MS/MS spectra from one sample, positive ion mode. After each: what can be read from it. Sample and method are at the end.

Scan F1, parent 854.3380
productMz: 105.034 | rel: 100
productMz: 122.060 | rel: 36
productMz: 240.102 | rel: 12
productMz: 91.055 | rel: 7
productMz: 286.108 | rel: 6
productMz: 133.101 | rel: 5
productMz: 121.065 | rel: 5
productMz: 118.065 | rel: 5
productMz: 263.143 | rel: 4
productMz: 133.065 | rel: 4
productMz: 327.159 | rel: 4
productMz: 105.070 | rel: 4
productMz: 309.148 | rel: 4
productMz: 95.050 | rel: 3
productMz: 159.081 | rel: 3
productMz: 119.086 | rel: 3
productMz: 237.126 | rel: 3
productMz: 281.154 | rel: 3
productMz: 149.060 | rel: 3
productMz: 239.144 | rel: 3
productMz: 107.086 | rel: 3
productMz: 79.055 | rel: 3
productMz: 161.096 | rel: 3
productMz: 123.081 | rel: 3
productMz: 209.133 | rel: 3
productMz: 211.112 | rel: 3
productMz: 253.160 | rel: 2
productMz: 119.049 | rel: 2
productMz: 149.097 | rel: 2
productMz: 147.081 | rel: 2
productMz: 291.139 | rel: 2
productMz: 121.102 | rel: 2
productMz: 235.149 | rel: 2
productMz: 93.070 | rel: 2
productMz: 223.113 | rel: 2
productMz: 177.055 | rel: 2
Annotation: Tentatively Paclitaxel, CC(=O)OC1C(=O)C2(C)C(O)CC3OCC3(OC(C)=O)C2C(OC(=O)c2ccccc2)C2(O)CC(OC(=O)C(O)C(NC(=O)c3ccccc3)c3ccccc3)C(C)=C1C2(C)C (C47H51NO14, [M+H]+). Class: Prenol lipids. (p = 0.53). Retention 565 s.
Possible structures for C47H51NO14 [M+H]+ (probability): Paclitaxel, CC(=O)OC1C(=O)C2(C)C(O)CC3OCC3(OC(C)=O)C2C(OC(=O)c2ccccc2)C2(O)CC(OC(=O)C(O)C(NC(=O)c3ccccc3)c3ccccc3)C(C)=C1C2(C)C (0.53); CC(=O)OC1C(=O)C2(C)C(O)CC3OCC3(OC(=O)c3ccccc3)C2C(OC(C)=O)C2(O)CC(OC(=O)C(O)C(NC(=O)c3ccccc3)c3ccccc3)C(C)=C1C2(C)C (0.05); not listed (0.42)
Peaks: 91.055: C7H7+; 105.034: C7H5O+; 118.065: C8H8N+; 121.065: C8H9O+; 122.060: C7H8NO+; 133.065: C9H9O+; 133.101: C10H13+; 240.102: C15H14NO2+; 263.143: C19H19O+; 286.108: C16H16NO4+; 327.159: C20H23O4+

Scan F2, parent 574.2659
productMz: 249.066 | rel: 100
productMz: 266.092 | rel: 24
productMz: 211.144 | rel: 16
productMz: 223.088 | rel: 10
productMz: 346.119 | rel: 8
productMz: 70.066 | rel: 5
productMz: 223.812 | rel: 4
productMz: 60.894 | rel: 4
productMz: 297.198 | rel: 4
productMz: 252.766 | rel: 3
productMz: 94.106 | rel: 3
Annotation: Best ion formula, uncertain: C31H36N5O6+. (p = 0.50). Retention 564 s.
Peaks: 70.066: C4H8N+; 211.144: C11H19N2O2+; 223.088: C14H11N2O+; 249.066: C15H9N2O2+; 266.092: C15H12N3O2+; 346.119: C20H16N3O3+

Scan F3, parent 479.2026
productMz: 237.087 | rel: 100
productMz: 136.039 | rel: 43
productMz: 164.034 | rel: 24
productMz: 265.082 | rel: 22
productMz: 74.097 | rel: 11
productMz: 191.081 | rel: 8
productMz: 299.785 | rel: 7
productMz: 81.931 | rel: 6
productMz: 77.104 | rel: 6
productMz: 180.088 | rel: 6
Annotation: Tentatively Antimycin A6a, CCC1C(=O)OC(C)C(NC(=O)c2cccc(NC=O)c2O)C(=O)OC(C)C1OC(=O)C(C)C or a related isomer (C23H30N2O9, [M+H]+). Class: Benzene and substituted derivatives. (p = 0.52). Retention 586 s.
Possible structures for C23H30N2O9 [M+H]+ (probability): Antimycin A6a, CCC1C(=O)OC(C)C(NC(=O)c2cccc(NC=O)c2O)C(=O)OC(C)C1OC(=O)C(C)C (0.18); CCCC(=O)OC1C(C)OC(=O)C(NC(=O)c2cccc(NC=O)c2O)C(C)OC(=O)C1CC (0.10); CC(C)CC(=O)OC1C(C)OC(=O)C(NC(=O)c2cccc(NC=O)c2O)C(C)OC(=O)C1C (0.04); CCC1C(=O)OC(C)C(NC(=O)c2cccc(NC=O)c2O)C(=O)OC(C)C1CCCC(=O)O (0.04); CCCCC1C(=O)OC(C)C(NC(=O)c2cccc(NC=O)c2O)C(=O)OC(C)C1OC(C)=O (0.03); not listed (0.61)
Peaks: 74.097: C4H12N+; 136.039: C7H6NO2+; 164.034: C8H6NO3+; 180.088: C6H14NO5+; 191.081: C10H11N2O2+; 237.087: C11H13N2O4+; 265.082: C12H13N2O5+

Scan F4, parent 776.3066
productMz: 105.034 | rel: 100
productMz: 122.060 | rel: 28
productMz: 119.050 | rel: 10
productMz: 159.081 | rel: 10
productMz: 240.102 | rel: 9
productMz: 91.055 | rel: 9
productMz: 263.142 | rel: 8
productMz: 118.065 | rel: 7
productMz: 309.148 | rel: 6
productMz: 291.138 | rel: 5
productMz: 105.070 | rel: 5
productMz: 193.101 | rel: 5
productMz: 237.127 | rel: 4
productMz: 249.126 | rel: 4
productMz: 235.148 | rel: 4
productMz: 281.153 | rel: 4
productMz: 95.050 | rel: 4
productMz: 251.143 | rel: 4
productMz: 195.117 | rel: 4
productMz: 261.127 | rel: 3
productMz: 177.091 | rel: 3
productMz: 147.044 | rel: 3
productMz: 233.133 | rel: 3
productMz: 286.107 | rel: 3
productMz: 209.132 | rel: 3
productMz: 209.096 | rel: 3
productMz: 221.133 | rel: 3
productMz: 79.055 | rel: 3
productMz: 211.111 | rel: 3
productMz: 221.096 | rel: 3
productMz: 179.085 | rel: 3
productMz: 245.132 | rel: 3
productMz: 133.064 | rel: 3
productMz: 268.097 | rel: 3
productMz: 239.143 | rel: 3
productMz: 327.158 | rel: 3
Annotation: Best ion formula, uncertain: C45H46NO11+. (p = 0.74). Retention 565 s.
Possible structures (probability): CC(=O)OC1C2=C(C)C(OC(=O)C(O)C(NC(=O)c3ccccc3)c3ccccc3)CC(O)(C(OC(=O)c3ccccc3)c3ccccc3C1OC(C)=O)C2(C)C as [M+H]+ (0.14); C=C1C2=CC(=O)C3(C)C(O)CC4OCC4(OC(C)=O)C3C(OC(=O)c3ccccc3)C(O)(CC1OC(=O)C(O)C(NC(=O)c1ccccc1)c1ccccc1)C2(C)C as [M+H-H2O]+ (0.07); not listed (0.79)
Peaks: 91.055: C7H7+; 105.034: C7H5O+; 105.070: C8H9+; 118.065: C8H8N+; 119.050: C8H7O+; 122.060: C7H8NO+; 159.081: C11H11O+; 193.101: C15H13+; 235.148: C18H19+; 237.127: C17H17O+; 240.102: C15H14NO2+; 291.138: C20H19O2+; 309.148: C20H21O3+

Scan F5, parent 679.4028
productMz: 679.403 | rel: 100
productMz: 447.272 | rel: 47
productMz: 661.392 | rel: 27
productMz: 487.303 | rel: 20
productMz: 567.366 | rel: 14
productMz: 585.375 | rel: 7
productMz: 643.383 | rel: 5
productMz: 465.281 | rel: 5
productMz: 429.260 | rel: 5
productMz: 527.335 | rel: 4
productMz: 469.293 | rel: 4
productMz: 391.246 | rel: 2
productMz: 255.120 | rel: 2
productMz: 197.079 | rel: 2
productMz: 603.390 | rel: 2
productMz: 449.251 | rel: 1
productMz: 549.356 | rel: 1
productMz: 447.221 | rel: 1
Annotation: Tentatively Monensin B, COC(C(C)C(=O)O)C(C)C1OC2(CCC(C)(C3CCC(C)(C4OC(C5OC(O)(CO)C(C)CC5C)CC4C)O3)O2)CC(O)C1C or a related isomer (C35H60O11, [M+Na]+). (p = 0.52). Retention 580 s.
Possible structures for C35H60O11 [M+Na]+ (probability): Monensin B, COC(C(C)C(=O)O)C(C)C1OC2(CCC(C)(C3CCC(C)(C4OC(C5OC(O)(CO)C(C)CC5C)CC4C)O3)O2)CC(O)C1C (0.21); not listed (0.79)
Peaks: 197.079: C8H14NaO4+; 255.120: C11H20NaO5+; 391.246: C21H36NaO5+; 447.272: C24H40NaO6+; 469.293: C27H42NaO5+; 487.303: C27H44NaO6+ loss of C8H16O5; 527.335: C30H48NaO6+ loss of C5H12O5; 585.375: C33H54NaO7+ loss of C2H6O4; 661.392: C35H58NaO10+ loss of H2O; 679.403: C35H60NaO11+ (precursor)

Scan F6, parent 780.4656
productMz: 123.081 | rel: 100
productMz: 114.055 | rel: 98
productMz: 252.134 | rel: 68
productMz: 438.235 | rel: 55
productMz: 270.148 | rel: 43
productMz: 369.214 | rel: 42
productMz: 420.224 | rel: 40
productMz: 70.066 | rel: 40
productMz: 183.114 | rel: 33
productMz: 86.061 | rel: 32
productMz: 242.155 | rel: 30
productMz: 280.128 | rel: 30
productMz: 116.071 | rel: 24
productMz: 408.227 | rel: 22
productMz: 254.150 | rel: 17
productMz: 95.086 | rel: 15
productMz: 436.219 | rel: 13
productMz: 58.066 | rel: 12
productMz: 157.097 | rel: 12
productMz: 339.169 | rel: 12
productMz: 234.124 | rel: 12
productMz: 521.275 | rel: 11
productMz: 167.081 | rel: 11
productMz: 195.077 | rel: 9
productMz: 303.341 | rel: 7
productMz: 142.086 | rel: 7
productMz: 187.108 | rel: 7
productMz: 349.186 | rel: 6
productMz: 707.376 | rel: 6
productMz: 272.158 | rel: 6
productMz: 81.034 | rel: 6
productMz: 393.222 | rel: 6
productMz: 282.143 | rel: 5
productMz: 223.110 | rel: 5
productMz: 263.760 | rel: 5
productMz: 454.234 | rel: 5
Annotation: Fragments with one fitting formula: 167.081 C8H11N2O2+, 157.097 C7H13N2O2+, 142.086 C7H12NO2+, 123.081 C8H11O+, 116.071 C5H10NO2+, 114.055 C5H8NO2+, 95.086 C7H11+, 86.061 C4H8NO+. Retention 573 s.

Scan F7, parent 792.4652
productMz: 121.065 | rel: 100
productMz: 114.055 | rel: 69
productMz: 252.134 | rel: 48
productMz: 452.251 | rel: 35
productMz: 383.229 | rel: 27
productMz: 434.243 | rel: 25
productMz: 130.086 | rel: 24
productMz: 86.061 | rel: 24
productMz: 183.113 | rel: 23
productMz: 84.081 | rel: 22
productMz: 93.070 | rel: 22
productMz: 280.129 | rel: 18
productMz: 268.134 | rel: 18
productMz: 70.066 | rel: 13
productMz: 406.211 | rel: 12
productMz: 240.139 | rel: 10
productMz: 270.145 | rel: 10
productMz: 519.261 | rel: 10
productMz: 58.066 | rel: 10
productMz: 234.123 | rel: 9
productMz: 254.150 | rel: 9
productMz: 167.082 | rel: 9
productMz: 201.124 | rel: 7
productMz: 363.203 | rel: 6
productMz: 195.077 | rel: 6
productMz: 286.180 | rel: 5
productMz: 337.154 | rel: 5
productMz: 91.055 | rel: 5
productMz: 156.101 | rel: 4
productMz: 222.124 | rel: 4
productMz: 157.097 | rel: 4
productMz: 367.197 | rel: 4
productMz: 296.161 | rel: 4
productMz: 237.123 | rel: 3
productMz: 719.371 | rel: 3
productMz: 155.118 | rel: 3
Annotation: Fragments with one fitting formula: 167.082 C8H11N2O2+, 130.086 C6H12NO2+, 121.065 C8H9O+, 114.055 C5H8NO2+, 93.070 C7H9+, 86.061 C4H8NO+, 84.081 C5H10N+. Commonly read as 84.081 (lysine or pipecolate immonium), though other structures fit. Retention 578 s.

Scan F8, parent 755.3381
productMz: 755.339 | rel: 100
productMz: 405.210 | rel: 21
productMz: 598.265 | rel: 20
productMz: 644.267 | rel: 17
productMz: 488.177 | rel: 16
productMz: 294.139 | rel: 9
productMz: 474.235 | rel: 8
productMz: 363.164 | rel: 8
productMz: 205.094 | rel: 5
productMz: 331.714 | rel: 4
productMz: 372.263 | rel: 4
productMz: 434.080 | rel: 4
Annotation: Best ion formula, uncertain: C38H48N6NaO9+. This scan alone may not settle the call. (p = 0.73). Retention 559 s.
Peaks: 294.139: C7H21N5NaO6+; 372.263: C20H35N3NaO2+; 434.080: C14H15N6NaO9+•; 474.235: C23H32N5O6+; 598.265: C31H37N5NaO6+ loss of C7H11NO3; 755.339: C38H48N6NaO9+ (precursor)

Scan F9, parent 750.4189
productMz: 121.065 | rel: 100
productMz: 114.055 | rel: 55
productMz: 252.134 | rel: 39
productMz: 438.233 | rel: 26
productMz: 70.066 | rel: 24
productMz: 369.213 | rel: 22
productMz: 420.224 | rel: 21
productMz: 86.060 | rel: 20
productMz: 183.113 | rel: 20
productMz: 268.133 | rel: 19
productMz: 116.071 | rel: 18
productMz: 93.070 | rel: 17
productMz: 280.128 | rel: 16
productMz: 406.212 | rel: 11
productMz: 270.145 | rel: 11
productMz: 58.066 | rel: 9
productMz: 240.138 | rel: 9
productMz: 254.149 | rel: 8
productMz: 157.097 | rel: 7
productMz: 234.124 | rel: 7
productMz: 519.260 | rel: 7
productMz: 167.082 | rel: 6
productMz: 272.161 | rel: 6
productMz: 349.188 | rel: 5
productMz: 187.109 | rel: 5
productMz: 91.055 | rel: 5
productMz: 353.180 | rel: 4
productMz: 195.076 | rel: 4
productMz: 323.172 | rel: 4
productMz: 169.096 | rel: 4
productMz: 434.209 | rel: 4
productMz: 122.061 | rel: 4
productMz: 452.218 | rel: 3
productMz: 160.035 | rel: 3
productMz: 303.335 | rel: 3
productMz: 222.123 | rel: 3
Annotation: Best ion formula, uncertain: C39H56N7O8+. (p = 0.69). Retention 559 s.
Peaks: 58.066: C3H8N+; 70.066: C4H8N+; 86.060: C4H8NO+; 91.055: C7H7+; 93.070: C7H9+; 114.055: C5H8NO2+; 116.071: C5H10NO2+; 121.065: C8H9O+; 157.097: C7H13N2O2+; 167.082: C8H11N2O2+; 183.113: C9H15N2O2+; 187.109: C8H15N2O3+; 195.076: C9H11N2O3+; 234.124: C12H16N3O2+; 240.138: C16H18NO+; 252.134: C12H18N3O3+; 268.133: C17H18NO2+; 270.145: C12H20N3O4+; 272.161: C12H22N3O4+; 280.128: C11H16N6O3+•; 323.172: C15H23N4O4+; 349.188: C17H25N4O4+; 369.213: C15H27N7O4+•; 406.212: C22H26N6O2+•; 420.224: C20H30N5O5+

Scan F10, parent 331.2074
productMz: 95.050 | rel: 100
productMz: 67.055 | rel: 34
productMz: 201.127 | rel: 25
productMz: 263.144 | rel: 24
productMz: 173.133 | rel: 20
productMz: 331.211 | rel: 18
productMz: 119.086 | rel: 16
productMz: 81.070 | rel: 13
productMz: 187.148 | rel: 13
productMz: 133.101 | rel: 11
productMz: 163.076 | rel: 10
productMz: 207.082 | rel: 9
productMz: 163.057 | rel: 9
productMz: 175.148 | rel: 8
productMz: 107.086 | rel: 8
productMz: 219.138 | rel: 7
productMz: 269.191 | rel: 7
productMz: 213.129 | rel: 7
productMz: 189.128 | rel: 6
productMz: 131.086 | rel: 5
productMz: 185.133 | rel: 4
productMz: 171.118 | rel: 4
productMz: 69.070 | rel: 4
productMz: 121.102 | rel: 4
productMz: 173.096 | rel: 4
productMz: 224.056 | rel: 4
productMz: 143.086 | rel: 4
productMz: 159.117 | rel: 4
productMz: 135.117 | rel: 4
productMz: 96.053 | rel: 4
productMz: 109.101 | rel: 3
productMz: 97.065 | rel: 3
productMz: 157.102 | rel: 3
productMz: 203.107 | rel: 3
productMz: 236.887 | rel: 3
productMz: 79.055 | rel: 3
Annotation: Precursor loses C5H8 to 263.144. Fragments with one fitting formula: 173.133 C13H17+, 133.101 C10H13+, 119.086 C9H11+, 107.086 C8H11+, 95.050 C6H7O+, 81.070 C6H9+. Retention 558 s.

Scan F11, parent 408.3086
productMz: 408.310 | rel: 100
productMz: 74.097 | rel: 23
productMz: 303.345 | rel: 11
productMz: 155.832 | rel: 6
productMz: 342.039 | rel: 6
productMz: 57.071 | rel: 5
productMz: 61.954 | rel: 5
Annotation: Composition C22H43NNaO4+; not identified further. This ion alone may not settle the call. Retention 581 s.

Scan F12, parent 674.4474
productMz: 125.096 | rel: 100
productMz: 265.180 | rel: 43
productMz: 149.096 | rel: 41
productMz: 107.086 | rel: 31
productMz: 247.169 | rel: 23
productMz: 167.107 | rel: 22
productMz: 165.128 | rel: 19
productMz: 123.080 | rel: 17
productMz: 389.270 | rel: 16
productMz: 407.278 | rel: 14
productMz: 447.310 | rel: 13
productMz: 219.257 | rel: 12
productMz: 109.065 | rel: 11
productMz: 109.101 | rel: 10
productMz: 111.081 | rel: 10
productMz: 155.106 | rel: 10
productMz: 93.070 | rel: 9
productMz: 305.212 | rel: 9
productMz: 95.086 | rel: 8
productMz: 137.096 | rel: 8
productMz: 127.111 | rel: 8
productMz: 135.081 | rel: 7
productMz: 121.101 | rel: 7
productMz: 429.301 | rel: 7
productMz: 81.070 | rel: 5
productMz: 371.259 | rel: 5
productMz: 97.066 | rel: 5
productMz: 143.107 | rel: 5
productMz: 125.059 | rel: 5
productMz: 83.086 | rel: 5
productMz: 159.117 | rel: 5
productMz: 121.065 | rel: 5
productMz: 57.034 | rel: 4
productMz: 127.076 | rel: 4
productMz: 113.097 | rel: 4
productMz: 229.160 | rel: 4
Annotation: Tentatively Monensin B, COC(C(C)C(=O)O)C(C)C1OC2(CCC(C)(C3CCC(C)(C4OC(C5OC(O)(CO)C(C)CC5C)CC4C)O3)O2)CC(O)C1C or a related isomer (C35H60O11, [M+NH4]+). Class: Fatty Acyls. (p = 0.52). Retention 580 s.
Possible structures for C35H60O11 [M+NH4]+ (probability): Monensin B, COC(C(C)C(=O)O)C(C)C1OC2(CCC(C)(C3CCC(C)(C4OC(C5OC(O)(CO)C(C)CC5C)CC4C)O3)O2)CC(O)C1C (0.24); CCC1(C2OC(C3OC(O)(CO)C(C)CC3C)CC2C)CCC(C2(C)CCC3(CC(O)C(C)C(C(C)C(O)C(C)C(=O)O)O3)O2)O1 (0.05); not listed (0.71)
Peaks: 57.034: C3H5O+; 81.070: C6H9+; 83.086: C6H11+; 93.070: C7H9+; 95.086: C7H11+; 97.066: C6H9O+; 107.086: C8H11+; 109.065: C7H9O+; 109.101: C8H13+; 111.081: C7H11O+; 113.097: C7H13O+; 121.065: C8H9O+; 121.101: C9H13+; 123.080: C8H11O+; 125.059: C7H9O2+; 125.096: C8H13O+; 127.076: C7H11O2+; 127.111: C8H15O+; 135.081: C9H11O+; 137.096: C9H13O+; 143.107: C8H15O2+; 149.096: C10H13O+; 155.106: C9H15O2+; 159.117: C12H15+; 165.128: C11H17O+; 167.107: C10H15O2+; 229.160: C16H21O+; 247.169: C16H23O2+; 265.180: C16H25O3+; 305.212: C19H29O3+

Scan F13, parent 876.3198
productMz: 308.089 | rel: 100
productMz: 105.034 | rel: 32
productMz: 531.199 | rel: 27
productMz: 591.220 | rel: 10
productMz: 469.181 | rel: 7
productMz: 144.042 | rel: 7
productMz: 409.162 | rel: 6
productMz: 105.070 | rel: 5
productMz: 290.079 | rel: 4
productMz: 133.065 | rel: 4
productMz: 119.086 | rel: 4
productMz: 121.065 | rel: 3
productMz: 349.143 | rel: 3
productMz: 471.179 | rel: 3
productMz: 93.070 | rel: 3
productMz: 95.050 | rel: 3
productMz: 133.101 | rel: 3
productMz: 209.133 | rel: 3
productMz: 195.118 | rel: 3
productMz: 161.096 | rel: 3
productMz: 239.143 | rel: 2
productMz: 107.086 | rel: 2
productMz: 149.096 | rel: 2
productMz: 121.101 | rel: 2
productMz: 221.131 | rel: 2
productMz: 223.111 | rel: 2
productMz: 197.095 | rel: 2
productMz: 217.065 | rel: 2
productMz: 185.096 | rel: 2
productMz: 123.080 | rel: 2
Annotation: Tentatively Paclitaxel, CC(=O)OC1C(=O)C2(C)C(O)CC3OCC3(OC(C)=O)C2C(OC(=O)c2ccccc2)C2(O)CC(OC(=O)C(O)C(NC(=O)c3ccccc3)c3ccccc3)C(C)=C1C2(C)C (C47H51NO14, [M+Na]+). Class: Prenol lipids. (p = 0.56). Retention 565 s.
Possible structures for C47H51NO14 [M+Na]+ (probability): Paclitaxel, CC(=O)OC1C(=O)C2(C)C(O)CC3OCC3(OC(C)=O)C2C(OC(=O)c2ccccc2)C2(O)CC(OC(=O)C(O)C(NC(=O)c3ccccc3)c3ccccc3)C(C)=C1C2(C)C (0.56); CC(=O)OC1C(=O)C2(C)C(O)CC3OCC3(OC(=O)c3ccccc3)C2C(OC(C)=O)C2(O)CC(OC(=O)C(O)C(NC(=O)c3ccccc3)c3ccccc3)C(C)=C1C2(C)C (0.05); CC(=O)OC1C(=O)C2(C)C(O)CC(OC(C)=O)C3(CO3)C2C(OC(=O)c2ccccc2)C2(O)CC(OC(=O)C(O)C(NC(=O)c3ccccc3)c3ccccc3)C(C)=C1C2(C)C (0.04); not listed (0.35)
Peaks: 105.034: C7H5O+; 105.070: C8H9+; 144.042: C7H7NNaO+; 290.079: C16H13NNaO3+; 308.089: C16H15NNaO4+; 409.162: C22H26NaO6+; 469.181: C33H25O3+; 531.199: C29H32NaO8+; 591.220: C31H36NaO10+

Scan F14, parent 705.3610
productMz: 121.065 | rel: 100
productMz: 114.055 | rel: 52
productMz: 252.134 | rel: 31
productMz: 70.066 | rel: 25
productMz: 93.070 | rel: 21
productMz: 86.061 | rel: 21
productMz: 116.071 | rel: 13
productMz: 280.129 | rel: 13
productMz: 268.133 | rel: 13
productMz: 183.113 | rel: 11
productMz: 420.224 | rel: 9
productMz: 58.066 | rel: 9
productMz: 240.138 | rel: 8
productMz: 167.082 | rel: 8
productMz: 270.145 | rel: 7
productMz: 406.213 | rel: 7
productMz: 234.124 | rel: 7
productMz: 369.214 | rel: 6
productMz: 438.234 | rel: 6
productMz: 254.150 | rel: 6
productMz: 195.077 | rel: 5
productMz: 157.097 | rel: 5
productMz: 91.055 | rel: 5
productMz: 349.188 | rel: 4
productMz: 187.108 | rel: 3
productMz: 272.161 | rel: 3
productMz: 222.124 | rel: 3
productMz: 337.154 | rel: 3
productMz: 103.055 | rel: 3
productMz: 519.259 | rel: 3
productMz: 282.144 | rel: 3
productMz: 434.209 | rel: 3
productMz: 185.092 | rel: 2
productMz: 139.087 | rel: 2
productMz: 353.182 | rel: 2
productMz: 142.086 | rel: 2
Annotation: Tentatively Antibiotic A-54556B, CC=CC=CC=CC(=O)NC(Cc1ccccc1)C(=O)NC1COC(=O)C2CCCN2C(=O)C(C)NC(=O)C(C)N(C)C(=O)C2CCCN2C1=O or a related isomer (C37H48N6O8, [M+H]+). (p = 0.70). Retention 560 s.
Possible structures for C37H48N6O8 [M+H]+ (probability): Antibiotic A-54556B, CC=CC=CC=CC(=O)NC(Cc1ccccc1)C(=O)NC1COC(=O)C2CCCN2C(=O)C(C)NC(=O)C(C)N(C)C(=O)C2CCCN2C1=O (0.70); not listed (0.30)
Peaks: 58.066: C3H8N+; 70.066: C4H8N+; 86.061: C4H8NO+; 91.055: C7H7+; 93.070: C7H9+; 114.055: C5H8NO2+; 116.071: C5H10NO2+; 121.065: C8H9O+; 157.097: C7H13N2O2+; 167.082: C8H11N2O2+; 183.113: C9H15N2O2+; 195.077: C9H11N2O3+; 234.124: C12H16N3O2+; 240.138: C16H18NO+; 252.134: C12H18N3O3+; 254.150: C12H20N3O3+; 268.133: C17H18NO2+; 270.145: C12H20N3O4+; 280.129: C13H18N3O4+; 369.214: C17H29N4O5+; 406.213: C24H28N3O3+; 420.224: C20H30N5O5+

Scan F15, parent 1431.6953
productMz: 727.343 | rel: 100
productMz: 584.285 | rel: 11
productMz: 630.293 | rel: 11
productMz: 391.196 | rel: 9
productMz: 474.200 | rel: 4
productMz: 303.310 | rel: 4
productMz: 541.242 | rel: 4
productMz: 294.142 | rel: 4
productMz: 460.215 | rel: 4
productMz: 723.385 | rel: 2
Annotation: Best ion formula, uncertain: C74H96N12NaO16+. Much of the strong signal is not assigned to this ion. Retention 561 s.

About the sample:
Acquired on: Q Exactive HF
Preparation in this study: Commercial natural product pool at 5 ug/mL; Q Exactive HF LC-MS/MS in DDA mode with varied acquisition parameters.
Material: commercial natural products pool
Method: DDA, AGC target 1E5
Dose: 5 ug/mL
Dataset: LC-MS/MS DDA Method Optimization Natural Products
